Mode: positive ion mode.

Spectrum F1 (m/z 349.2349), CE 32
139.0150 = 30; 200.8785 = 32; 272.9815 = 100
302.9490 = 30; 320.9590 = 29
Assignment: Tentative composition C19H34NaO4+. This ion alone may not settle the call. The spectrum may be mixed. Retention 16.3 min.

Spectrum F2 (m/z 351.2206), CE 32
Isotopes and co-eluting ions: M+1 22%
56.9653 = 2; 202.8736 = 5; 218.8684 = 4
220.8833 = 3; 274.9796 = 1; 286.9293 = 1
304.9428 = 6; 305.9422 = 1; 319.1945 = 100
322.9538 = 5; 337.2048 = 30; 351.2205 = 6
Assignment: Ranked ion formulas (unconfirmed): C17H35O5S+ (50% of fragment height). Precursor loses CH4O to 319.1945. Retention 16.4 min.

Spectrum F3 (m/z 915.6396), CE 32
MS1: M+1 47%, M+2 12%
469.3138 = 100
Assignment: Likely formula C24H46O7 ([2M+Na]+, ion C48H92NaO14+). This ion alone may not settle the call. (p = 0.82). Retention 16.4 min.
Annotated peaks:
469.3138 = C24H46NaO7+

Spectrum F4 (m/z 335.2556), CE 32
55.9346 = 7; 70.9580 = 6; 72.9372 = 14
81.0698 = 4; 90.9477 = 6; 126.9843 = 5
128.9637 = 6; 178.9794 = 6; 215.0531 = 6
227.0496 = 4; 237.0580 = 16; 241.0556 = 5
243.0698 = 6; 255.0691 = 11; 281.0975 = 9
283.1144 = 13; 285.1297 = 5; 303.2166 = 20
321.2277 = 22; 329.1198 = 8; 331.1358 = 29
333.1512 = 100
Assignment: Tentative composition C19H36NaO3+. This ion alone may not settle the call. The spectrum may be mixed. Retention 16.3 min.

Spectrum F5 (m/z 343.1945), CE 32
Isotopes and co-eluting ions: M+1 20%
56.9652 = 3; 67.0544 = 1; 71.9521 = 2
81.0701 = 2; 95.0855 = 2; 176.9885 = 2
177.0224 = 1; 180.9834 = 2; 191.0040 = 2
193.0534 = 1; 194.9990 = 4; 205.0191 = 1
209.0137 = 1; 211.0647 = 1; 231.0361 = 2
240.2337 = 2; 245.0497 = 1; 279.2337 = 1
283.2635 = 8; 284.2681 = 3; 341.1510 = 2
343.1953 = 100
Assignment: Small ions: 95.0855 C7H11+, 81.0701 C6H9+, 67.0544 C5H7+. Retention 16.3 min.

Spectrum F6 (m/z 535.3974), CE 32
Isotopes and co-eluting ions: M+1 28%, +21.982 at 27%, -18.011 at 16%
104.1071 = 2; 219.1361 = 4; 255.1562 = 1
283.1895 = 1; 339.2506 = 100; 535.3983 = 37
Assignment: Not annotated. Retention 16.3 min.

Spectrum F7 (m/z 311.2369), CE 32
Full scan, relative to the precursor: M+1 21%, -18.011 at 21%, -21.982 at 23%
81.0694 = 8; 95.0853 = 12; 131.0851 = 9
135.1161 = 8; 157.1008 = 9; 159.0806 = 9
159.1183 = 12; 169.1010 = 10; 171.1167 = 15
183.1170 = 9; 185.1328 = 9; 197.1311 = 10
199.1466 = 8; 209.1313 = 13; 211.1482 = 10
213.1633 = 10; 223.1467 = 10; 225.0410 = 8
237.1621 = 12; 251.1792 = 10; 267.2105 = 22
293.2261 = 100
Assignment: Tentative composition C22H31O+. (p = 0.69). Retention 16.3 min.
Annotated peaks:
81.0694 = C6H9+
95.0853 = C7H11+
131.0851 = C10H11+
135.1161 = C10H15+
157.1008 = C12H13+
159.0806 = C11H11O+
169.1010 = C13H13+
171.1167 = C13H15+
183.1170 = C14H15+
185.1328 = C14H17+
211.1482 = C16H19+
213.1633 = C16H21+
251.1792 = C19H23+
267.2105 = C20H27+
293.2261 = C22H29+

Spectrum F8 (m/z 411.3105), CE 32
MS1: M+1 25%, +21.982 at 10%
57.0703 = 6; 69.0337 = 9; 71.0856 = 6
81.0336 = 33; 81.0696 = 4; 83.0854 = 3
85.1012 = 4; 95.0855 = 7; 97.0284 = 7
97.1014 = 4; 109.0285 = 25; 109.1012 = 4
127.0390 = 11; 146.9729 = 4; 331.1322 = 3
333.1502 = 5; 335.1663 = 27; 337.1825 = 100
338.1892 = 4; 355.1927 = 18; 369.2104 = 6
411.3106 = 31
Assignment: Tentative composition C24H43O5+. Much of the strong signal is not assigned to this ion. Retention 16.4 min.

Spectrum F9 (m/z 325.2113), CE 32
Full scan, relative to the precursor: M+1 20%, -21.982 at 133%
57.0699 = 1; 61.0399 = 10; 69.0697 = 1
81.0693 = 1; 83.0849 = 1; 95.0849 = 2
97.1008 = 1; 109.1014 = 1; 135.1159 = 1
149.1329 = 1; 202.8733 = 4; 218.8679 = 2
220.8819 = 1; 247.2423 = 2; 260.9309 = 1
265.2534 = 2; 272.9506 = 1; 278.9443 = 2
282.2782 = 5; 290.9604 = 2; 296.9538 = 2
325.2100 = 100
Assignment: Small ions: 149.1329 C11H17+, 109.1014 C8H13+, 97.1008 C7H13+, 69.0697 C5H9+, 57.0699 C4H9+. Retention 16.4 min.

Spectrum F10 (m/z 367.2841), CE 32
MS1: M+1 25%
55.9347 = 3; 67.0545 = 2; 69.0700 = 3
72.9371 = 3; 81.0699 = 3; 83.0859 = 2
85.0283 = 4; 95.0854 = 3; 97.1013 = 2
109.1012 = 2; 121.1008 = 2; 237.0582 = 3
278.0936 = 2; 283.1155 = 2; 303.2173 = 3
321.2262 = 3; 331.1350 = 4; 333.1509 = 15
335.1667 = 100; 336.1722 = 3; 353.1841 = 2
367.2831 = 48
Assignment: Ion formula C22H39O4+; adduct and structure open. A better scan would help confirm this. Much of the strong signal is not assigned to this ion. Retention 16.3 min.

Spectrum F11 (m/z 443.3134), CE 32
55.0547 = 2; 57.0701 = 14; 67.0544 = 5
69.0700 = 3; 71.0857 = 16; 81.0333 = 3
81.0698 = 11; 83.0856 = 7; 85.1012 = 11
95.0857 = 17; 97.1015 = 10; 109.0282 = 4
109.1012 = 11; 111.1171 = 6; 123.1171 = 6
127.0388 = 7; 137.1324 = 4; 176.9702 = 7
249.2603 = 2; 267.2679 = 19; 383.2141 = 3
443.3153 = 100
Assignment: Ranked ion formulas (unconfirmed): C26H44NaO4+ (89% of fragment height). Small ions: 137.1324 C10H17+, 127.0388 C6H7O3+, 123.1171 C9H15+, 111.1171 C8H15+, 109.1012 C8H13+, 109.0282 C6H5O2+, 97.1015 C7H13+, 95.0857 C7H11+, 85.1012 C6H13+, 83.0856 C6H11+, 81.0698 C6H9+, 81.0333 C5H5O+, 71.0857 C5H11+, 69.0700 C5H9+, 67.0544 C5H7+, 57.0701 C4H9+, 55.0547 C4H7+. The spectrum may be mixed. Retention 16.4 min.

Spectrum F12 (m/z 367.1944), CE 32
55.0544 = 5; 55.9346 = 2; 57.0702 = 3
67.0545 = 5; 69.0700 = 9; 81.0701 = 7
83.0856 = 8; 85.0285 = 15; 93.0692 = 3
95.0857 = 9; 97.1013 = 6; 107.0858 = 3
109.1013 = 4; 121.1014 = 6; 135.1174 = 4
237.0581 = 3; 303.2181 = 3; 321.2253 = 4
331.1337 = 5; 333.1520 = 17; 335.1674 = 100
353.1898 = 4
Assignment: Ranked ion formulas (unconfirmed): C20H31O4S+ (86% of fragment height). Precursor loses CH4O to 335.1674. Small ions: 121.1014 C9H13+, 97.1013 C7H13+, 95.0857 C7H11+, 85.0285 C4H5O2+, 83.0856 C6H11+, 81.0701 C6H9+, 69.0700 C5H9+. The spectrum may be mixed. Retention 16.3 min.

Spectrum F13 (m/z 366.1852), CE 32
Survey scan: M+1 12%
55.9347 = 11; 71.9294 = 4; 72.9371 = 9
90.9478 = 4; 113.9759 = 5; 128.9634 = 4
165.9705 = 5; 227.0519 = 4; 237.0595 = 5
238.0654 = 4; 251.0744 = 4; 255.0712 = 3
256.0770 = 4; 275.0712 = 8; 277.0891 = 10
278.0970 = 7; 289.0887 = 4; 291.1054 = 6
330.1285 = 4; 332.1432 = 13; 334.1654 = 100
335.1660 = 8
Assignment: Likely iron adduct ion: FeC14H35N4OCl+. (p = 0.84). Retention 16.4 min.

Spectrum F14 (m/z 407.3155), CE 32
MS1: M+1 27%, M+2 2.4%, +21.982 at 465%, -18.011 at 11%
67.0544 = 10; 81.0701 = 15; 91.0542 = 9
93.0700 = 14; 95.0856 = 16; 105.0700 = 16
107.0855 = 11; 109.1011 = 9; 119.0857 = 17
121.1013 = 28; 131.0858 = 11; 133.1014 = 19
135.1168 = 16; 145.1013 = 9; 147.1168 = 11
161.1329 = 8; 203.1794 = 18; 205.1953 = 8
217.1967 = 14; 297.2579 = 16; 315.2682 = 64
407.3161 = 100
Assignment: Likely formula C25H42O4 ([M+H]+, ion C25H43O4+). (p = 0.99). Retention 16.4 min.
Annotated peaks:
67.0544 = C5H7+
81.0701 = C6H9+
91.0542 = C7H7+
93.0700 = C7H9+
95.0856 = C7H11+
105.0700 = C8H9+
107.0855 = C8H11+
109.1011 = C8H13+
119.0857 = C9H11+
121.1013 = C9H13+
131.0858 = C10H11+
133.1014 = C10H13+
135.1168 = C10H15+
145.1013 = C11H13+
147.1168 = C11H15+
161.1329 = C12H17+
203.1794 = C15H23+
205.1953 = C15H25+
297.2579 = C22H33+
315.2682 = C22H35O+
407.3161 = precursor

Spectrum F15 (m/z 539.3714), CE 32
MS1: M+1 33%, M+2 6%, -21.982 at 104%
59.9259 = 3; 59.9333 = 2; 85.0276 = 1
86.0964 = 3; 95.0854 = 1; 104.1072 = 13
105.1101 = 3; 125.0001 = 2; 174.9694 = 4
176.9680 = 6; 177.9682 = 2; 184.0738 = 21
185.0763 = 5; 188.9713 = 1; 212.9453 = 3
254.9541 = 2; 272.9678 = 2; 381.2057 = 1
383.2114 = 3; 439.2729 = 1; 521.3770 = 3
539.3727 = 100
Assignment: Small ions: 104.1072 C5H14NO+, 95.0854 C7H11+, 86.0964 C5H12N+. Retention 16.4 min.

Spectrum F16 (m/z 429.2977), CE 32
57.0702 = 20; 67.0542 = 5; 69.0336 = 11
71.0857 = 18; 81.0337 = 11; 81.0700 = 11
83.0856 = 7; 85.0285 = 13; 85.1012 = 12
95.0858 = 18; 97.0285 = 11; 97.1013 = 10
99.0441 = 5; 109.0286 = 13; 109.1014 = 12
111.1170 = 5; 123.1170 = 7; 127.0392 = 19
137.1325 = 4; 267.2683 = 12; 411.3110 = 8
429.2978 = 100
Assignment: Ranked ion formulas (unconfirmed): C25H42NaO4+ (96% of fragment height). Top candidate: [M+Na]+ of C25H42O4. If C25H42NaO4+: main product ions: 267.2683 C18H35O+, 137.1325 C10H17+, 127.0392 C6H7O3+, 123.1170 C9H15+, 111.1170 C8H15+, 109.1014 C8H13+, 109.0286 C6H5O2+, 99.0441 C5H7O2+, 97.1013 C7H13+, 97.0285 C5H5O2+, 95.0858 C7H11+, 85.1012 C6H13+, 85.0285 C4H5O2+, 83.0856 C6H11+, 81.0700 C6H9+, 81.0337 C5H5O+, 71.0857 C5H11+, 69.0336 C4H5O+, 67.0542 C5H7+, 57.0702 C4H9+. The spectrum may be mixed. Retention 16.4 min.

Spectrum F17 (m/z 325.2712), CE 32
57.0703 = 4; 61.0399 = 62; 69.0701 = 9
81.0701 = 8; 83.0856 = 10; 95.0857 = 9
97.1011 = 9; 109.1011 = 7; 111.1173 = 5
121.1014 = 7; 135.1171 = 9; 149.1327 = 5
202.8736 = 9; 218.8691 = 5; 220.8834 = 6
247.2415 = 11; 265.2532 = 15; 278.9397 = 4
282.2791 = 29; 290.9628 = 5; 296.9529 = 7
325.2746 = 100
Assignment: Small ions: 121.1014 C9H13+, 111.1173 C8H15+, 109.1011 C8H13+, 97.1011 C7H13+, 95.0857 C7H11+, 83.0856 C6H11+, 81.0701 C6H9+, 69.0701 C5H9+, 57.0703 C4H9+. The spectrum may be mixed. Retention 16.4 min.

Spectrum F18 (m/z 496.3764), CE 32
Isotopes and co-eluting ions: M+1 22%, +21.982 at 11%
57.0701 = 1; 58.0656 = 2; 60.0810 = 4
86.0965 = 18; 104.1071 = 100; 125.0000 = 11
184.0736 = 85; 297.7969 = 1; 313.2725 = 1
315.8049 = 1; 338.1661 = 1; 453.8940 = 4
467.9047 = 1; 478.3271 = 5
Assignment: A weak lead: LPC O-17:0, C25H54NO6P, [M+H]+. (p = 0.57). Retention 16.3 min.
Annotated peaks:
60.0810 = C3H10N+
86.0965 = C5H12N+
104.1071 = C5H14NO+
125.0000 = C2H6O4P+
184.0736 = C5H15NO4P+

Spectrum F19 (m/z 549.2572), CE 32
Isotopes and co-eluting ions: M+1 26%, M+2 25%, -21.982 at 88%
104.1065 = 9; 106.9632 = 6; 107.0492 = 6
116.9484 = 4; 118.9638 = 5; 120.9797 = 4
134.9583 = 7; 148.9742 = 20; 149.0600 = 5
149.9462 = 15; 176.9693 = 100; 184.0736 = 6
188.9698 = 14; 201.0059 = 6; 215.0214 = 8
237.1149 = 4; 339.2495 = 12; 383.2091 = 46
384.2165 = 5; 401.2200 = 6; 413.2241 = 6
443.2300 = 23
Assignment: Small ions: 107.0492 C7H7O+, 104.1065 C5H14NO+. Retention 16.4 min.

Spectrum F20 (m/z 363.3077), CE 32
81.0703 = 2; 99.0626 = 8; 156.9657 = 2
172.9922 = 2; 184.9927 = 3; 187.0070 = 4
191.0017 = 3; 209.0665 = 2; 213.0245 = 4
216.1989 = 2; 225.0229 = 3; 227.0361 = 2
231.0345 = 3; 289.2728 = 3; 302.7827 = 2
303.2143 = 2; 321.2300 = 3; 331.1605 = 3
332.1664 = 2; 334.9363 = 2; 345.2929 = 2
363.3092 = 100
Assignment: Small ions: 81.0703 C6H9+. The spectrum may be mixed. Retention 16.3 min.

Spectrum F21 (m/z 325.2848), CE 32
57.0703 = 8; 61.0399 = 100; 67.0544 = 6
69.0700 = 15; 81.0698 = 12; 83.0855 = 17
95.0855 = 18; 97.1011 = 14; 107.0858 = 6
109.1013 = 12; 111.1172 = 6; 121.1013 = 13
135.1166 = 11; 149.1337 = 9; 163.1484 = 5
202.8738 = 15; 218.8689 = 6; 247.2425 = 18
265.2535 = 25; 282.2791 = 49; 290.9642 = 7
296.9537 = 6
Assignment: Tentatively N-carbamoyloctadec-9-enamide, CCCCCCCCC=CCCCCCCCC(=O)NC(N)=O or a related isomer (C19H36N2O2, [M+H]+). (p = 0.60) The spectrum may be mixed. Retention 16.4 min.
Annotated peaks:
57.0703 = C4H9+
67.0544 = C5H7+
69.0700 = C5H9+
81.0698 = C6H9+
83.0855 = C6H11+
95.0855 = C7H11+
97.1011 = C7H13+
107.0858 = C8H11+
109.1013 = C8H13+
111.1172 = C8H15+
121.1013 = C9H13+
135.1166 = C10H15+
163.1484 = C12H19+
247.2425 = C18H31+
265.2535 = C18H33O+
282.2791 = C18H36NO+
Structure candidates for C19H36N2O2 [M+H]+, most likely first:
N-carbamoyloctadec-9-enamide, CCCCCCCCC=CCCCCCCCC(=O)NC(N)=O, p=60%
other, p=40%

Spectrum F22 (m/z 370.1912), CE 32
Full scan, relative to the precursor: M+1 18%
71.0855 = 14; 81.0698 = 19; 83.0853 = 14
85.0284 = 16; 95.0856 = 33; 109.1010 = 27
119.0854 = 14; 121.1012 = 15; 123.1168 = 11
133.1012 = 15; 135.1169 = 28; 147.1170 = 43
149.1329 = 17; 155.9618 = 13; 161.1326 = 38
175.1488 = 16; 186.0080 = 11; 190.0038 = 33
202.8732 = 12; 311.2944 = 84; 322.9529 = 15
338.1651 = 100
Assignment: Precursor loses CH4O to 338.1651. Small ions: 161.1326 C12H17+, 149.1329 C11H17+, 147.1170 C11H15+, 135.1169 C10H15+, 133.1012 C10H13+, 123.1168 C9H15+, 121.1012 C9H13+, 119.0854 C9H11+, 109.1010 C8H13+, 95.0856 C7H11+, 85.0284 C4H5O2+, 83.0853 C6H11+, 81.0698 C6H9+, 71.0855 C5H11+. Retention 16.4 min.

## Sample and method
Organism or sample type: Homo sapiens
Instrument: Thermo Q Exactive HF-X Orbitrap
Run details: run type: standard; material: NIST SRM 1950 blood plasma; chromatography: Reversed phase; Acquity UPLC HSS T3 C18 (100 x 2.1mm, 1.8um)
Data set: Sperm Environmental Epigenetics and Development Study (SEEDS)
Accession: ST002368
